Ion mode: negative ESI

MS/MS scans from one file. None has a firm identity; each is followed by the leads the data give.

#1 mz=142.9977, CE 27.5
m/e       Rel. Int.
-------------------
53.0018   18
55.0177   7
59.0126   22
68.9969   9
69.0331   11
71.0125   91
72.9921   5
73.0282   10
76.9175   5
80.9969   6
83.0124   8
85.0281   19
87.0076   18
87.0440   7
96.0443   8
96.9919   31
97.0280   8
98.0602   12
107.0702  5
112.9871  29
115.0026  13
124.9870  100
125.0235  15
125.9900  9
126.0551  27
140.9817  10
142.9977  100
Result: Precursor loses H2O to 124.9870, CO to 115.0026, CH2O to 112.9871, CH2O2 to 96.9919. Formula: undetermined. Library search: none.

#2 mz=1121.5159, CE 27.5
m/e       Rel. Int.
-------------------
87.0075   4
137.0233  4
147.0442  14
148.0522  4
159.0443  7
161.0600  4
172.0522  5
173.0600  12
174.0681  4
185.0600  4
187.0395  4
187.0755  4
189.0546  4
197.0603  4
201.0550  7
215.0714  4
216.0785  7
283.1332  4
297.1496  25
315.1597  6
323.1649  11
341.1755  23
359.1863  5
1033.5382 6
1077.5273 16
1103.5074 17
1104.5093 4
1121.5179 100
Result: Precursor loses H2O to 1103.5074, CO2 to 1077.5273. Formula: undetermined. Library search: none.

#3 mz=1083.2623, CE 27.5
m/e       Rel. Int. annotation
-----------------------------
83.0126   3
95.0126   3
107.0127  12
124.0156  9         C6H4O3-•
151.0028  33
152.0106  19        C7H4O4-•
163.0026  2
169.0135  6         C7H5O5-
178.9979  42
193.0137  3         C9H5O5-
199.0393  2         C12H7O3-
227.0346  15        C13H7O4-
243.0294  3         C13H7O5-
255.0296  4
271.0247  8
299.0201  4
300.0274  9         C15H8O7-•
301.0341  4
373.0346  2
401.0277  2
403.0445  2
431.0392  2
433.0510  4
447.0697  3
461.0885  6         C25H17O9-
472.0788  2
643.1096  5         C33H23O14-
1083.2618 100       precursor
Result: Ion formula probably C50H51O27-.

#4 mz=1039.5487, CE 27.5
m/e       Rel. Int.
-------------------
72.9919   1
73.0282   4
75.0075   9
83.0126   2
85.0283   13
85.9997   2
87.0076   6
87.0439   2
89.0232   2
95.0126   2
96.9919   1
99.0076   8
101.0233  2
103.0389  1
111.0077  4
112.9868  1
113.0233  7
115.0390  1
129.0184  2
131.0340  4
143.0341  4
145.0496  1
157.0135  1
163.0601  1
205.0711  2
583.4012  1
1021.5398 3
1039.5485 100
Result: Ion formula probably C53H83O20-.
